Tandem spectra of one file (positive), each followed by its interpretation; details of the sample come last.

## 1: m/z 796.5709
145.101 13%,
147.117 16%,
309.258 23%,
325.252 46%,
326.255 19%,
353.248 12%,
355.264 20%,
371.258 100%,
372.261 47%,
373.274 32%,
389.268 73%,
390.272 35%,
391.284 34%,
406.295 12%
Ion formula probably C48H78NO8+. (p = 0.61). Elutes at 4.8 min.
Peaks: 406.295 = C24H40NO4+ | 391.284 = C24H39O4+ | 389.268 = C24H37O4+ | 373.274 = C24H37O3+ | 371.258 = C24H35O3+ | 355.264 = C24H35O2+ | 353.248 = C24H33O2+ | 325.252 = C23H33O+ | 309.258 = C23H33+ | 147.117 = C11H15+ | 145.101 = C11H13+
Possible structures for C48H74O8 [M+NH4]+ (probability): CC(CCC(=O)O)C1CCC2C3CCC4CC(OC(=O)CCC(C)C5CCC6C7C(O)CC8CC(O)CCC8(C)C7CC(=O)C56C)CCC4(C)C3CC(=O)C12C (in silico): 0.13 | other: 0.87

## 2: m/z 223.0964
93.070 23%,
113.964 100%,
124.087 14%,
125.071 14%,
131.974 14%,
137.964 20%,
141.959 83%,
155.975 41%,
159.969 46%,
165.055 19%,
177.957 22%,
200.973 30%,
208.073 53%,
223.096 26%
Likely formula C12H14O4 ([M+H]+, ion C12H15O4+). Much of the strong signal is not assigned to this ion. Elutes at 5.0 min.

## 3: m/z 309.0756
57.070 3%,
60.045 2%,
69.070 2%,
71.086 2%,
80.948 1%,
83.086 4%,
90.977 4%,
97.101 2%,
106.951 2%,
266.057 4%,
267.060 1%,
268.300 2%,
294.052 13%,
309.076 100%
Ion formula probably C18H13O5+. Elutes at 5.3 min.

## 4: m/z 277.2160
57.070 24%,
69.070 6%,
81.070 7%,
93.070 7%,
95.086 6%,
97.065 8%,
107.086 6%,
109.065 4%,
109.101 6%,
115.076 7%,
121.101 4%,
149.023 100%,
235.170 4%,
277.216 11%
Composition C18H29O2+; not identified further. Much of the strong signal is not assigned to this ion. Elutes at 5.7 min.

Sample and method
Species: Homo sapiens
Instrument: Q Exactive
Material: stool
Method: positive mode, Q Exactive
Clinical group: schizophrenia
Dataset: Schizophrenia and aging study
